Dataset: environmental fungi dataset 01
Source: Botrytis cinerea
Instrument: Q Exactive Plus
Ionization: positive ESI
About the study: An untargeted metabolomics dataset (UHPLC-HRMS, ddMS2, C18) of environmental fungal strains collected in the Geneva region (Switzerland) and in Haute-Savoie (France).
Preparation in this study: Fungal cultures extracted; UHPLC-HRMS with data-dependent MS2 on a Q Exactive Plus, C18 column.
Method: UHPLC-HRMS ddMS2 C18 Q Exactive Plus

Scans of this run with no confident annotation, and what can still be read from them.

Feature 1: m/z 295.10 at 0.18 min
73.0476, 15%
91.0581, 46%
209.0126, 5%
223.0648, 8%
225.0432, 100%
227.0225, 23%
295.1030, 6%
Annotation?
Reads as siloxane background ion.

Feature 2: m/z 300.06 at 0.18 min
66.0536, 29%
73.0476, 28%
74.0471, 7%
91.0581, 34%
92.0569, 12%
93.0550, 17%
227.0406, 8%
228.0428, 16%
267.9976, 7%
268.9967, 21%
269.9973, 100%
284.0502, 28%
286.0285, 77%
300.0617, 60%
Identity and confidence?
Low-mass fragments fit 93.0550 C3H9O3+.

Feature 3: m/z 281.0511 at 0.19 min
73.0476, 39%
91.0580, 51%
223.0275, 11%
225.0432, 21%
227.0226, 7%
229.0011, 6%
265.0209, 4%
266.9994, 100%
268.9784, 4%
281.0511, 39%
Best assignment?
Reads as siloxane background ion.

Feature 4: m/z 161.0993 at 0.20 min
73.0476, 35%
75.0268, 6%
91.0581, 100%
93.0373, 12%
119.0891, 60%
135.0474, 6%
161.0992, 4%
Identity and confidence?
Unknown.

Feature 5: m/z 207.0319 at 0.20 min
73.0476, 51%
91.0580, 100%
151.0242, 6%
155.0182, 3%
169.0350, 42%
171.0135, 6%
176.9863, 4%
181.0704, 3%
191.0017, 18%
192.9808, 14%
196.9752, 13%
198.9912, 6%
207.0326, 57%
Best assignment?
Reads as metal adduct ion.

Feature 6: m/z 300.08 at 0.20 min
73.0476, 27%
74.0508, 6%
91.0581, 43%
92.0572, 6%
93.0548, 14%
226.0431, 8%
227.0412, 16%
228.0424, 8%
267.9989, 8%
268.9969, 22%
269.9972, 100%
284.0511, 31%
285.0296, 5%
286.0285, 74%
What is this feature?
Low-mass fragments fit 93.0548 C3H9O3+.

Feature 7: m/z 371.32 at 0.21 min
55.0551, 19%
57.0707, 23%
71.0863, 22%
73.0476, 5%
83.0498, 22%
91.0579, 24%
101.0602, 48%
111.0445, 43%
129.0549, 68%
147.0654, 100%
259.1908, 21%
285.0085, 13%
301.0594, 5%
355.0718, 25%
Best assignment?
Low-mass fragments fit 147.0654 C6H11O4+, 129.0549 C6H9O3+, 111.0445 C6H7O2+, 101.0602 C5H9O2+.

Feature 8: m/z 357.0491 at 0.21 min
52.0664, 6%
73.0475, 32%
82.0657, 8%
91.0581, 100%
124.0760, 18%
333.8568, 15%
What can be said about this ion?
Low-mass fragments fit 124.0760 C7H10NO+, 82.0657 C5H8N+.

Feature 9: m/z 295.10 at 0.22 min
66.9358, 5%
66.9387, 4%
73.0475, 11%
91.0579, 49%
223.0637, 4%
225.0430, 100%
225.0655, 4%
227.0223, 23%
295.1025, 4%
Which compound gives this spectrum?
Reads as siloxane background ion.

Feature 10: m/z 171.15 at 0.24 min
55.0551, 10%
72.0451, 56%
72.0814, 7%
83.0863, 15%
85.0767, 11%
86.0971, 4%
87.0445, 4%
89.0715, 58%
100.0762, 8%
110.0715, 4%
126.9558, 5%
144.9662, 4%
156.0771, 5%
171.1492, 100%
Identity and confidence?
Low-mass fragments fit 100.0762 C5H10NO+, 89.0715 C3H9N2O+, 86.0971 C5H12N+.

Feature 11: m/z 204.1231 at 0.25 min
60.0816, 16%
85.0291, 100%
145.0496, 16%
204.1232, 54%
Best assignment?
Low-mass fragments fit 145.0496 C6H9O4+, 85.0291 C4H5O2+. Commonly read as 85.0291 (the acylcarnitine marker), though other structures fit. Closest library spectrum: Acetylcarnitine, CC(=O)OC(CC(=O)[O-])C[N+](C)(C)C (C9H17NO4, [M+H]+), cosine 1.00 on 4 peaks; too weak to name it.

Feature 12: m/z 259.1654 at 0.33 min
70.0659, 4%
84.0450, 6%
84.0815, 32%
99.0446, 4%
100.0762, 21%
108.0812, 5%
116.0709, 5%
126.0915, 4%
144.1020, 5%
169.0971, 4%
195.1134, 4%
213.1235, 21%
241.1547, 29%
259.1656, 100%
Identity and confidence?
Low-mass fragments fit 169.0971 C8H13N2O2+, 144.1020 C7H14NO2+, 126.0915 C7H12NO+, 116.0709 C5H10NO2+, 108.0812 C7H10N+, 100.0762 C5H10NO+, 99.0446 C5H7O2+, 84.0450 C4H6NO+. Commonly read as 84.0450 (glutamate or glutamine fragment), though other structures fit.

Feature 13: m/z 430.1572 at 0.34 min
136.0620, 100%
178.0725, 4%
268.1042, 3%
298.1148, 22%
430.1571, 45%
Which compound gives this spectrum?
Low-mass fragments fit 136.0620 C5H6N5+. Commonly read as 136.0620 (protonated adenine), though other structures fit.

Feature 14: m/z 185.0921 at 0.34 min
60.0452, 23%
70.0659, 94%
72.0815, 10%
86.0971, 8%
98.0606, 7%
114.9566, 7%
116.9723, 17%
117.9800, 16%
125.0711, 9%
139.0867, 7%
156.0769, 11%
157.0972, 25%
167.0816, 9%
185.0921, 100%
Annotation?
Low-mass fragments fit 167.0816 C8H11N2O2+, 157.0972 C7H13N2O2+, 156.0769 C6H10N3O2+, 139.0867 C7H11N2O+, 125.0711 C6H9N2O+, 98.0606 C5H8NO+, 86.0971 C5H12N+.

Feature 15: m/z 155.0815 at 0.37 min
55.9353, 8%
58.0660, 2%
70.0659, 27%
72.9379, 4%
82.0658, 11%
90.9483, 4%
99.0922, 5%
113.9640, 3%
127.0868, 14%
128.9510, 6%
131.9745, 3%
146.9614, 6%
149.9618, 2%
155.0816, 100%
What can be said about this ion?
Low-mass fragments fit 127.0868 C6H11N2O+, 99.0922 C5H11N2+.

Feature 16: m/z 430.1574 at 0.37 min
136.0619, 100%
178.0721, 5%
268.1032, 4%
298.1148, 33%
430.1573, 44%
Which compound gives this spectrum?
Low-mass fragments fit 136.0619 C5H6N5+. Commonly read as 136.0619 (protonated adenine), though other structures fit.

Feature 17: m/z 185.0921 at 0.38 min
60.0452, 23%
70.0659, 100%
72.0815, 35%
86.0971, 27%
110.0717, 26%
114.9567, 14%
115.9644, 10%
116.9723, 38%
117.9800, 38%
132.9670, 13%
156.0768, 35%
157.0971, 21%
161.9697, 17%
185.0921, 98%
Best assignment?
Low-mass fragments fit 157.0971 C7H13N2O2+, 156.0768 C6H10N3O2+, 110.0717 C5H8N3+, 86.0971 C5H12N+. Commonly read as 110.0717 (histidine immonium), 86.0971 (leucine or isoleucine immonium), though other structures fit.

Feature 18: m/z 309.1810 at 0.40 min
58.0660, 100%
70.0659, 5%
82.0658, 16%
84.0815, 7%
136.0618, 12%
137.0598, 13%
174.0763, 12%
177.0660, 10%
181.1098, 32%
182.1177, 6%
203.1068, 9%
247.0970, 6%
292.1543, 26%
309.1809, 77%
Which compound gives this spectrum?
Low-mass fragments fit 174.0763 C7H12NO4+, 136.0618 C5H6N5+.

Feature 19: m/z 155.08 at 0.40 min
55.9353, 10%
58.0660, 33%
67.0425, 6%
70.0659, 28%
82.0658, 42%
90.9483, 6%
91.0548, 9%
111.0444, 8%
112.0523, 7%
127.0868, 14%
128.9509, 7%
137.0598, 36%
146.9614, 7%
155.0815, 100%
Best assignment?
Low-mass fragments fit 127.0868 C6H11N2O+, 111.0444 C6H7O2+.

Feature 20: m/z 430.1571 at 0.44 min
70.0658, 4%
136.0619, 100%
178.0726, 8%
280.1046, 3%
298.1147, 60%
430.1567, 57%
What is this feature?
Low-mass fragments fit 136.0619 C5H6N5+. Commonly read as 136.0619 (protonated adenine), though other structures fit.

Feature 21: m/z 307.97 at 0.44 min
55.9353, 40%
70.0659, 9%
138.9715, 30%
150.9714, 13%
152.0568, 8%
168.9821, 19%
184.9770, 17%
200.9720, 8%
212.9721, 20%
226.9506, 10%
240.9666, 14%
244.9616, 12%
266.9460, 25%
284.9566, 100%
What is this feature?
Reads as inorganic or metal-containing ion.

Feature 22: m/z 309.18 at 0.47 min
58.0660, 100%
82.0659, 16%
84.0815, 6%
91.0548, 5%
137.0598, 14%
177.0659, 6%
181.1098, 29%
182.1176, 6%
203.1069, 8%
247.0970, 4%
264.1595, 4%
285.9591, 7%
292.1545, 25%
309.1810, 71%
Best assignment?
Low-mass fragments fit 91.0548 C7H7+.

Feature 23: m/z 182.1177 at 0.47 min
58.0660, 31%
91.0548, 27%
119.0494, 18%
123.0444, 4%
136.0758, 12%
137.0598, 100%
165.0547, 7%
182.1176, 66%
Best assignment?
Low-mass fragments fit 136.0758 C8H10NO+, 91.0548 C7H7+. Commonly read as 91.0548 (benzyl or tropylium), though other structures fit.

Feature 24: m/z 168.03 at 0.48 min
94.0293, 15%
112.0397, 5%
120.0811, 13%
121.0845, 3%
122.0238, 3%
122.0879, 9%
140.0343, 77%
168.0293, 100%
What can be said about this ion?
Low-mass fragments fit 140.0343 C6H6NO3+, 112.0397 C5H6NO2+, 94.0293 C5H4NO+.

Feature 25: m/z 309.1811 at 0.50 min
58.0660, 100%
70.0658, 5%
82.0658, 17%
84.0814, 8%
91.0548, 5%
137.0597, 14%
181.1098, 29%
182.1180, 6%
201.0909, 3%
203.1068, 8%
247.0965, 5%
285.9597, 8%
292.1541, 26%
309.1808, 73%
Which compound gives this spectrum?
Low-mass fragments fit 84.0814 C5H10N+.

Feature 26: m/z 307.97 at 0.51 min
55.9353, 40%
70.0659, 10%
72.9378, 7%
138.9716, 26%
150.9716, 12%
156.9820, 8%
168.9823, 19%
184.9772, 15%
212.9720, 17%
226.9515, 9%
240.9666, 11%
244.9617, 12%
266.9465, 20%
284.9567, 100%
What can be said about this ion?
Reads as inorganic or metal-containing ion.

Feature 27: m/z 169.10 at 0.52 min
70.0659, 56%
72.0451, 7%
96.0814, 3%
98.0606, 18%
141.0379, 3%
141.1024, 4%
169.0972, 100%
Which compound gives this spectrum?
No confident match or formula.

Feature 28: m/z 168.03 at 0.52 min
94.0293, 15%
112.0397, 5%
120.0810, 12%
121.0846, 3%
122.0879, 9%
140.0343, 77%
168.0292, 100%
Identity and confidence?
Low-mass fragments fit 140.0343 C6H6NO3+, 112.0397 C5H6NO2+, 94.0293 C5H4NO+.

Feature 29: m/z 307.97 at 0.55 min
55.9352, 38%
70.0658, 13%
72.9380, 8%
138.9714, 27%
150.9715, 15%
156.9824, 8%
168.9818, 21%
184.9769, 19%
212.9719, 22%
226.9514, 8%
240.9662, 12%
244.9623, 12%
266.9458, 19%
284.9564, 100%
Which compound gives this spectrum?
Reads as inorganic or metal-containing ion.
